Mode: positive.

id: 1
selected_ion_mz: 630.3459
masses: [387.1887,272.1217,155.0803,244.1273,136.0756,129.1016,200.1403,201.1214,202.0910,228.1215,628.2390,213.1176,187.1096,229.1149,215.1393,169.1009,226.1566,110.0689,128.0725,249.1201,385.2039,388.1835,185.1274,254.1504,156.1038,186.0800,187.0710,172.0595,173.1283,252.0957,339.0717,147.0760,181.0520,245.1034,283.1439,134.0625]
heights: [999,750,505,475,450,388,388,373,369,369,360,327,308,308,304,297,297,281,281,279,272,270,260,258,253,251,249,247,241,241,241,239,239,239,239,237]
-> Fragments with one fitting formula: 156.1038 C8H14NO2+, 128.0725 C6H10NO2+. Observed at 3.3 min.

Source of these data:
Organism: Homo sapiens
Acquired on: maXis
Study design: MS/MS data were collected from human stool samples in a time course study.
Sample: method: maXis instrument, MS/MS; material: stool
Study: Human Stool Study from Human Stool
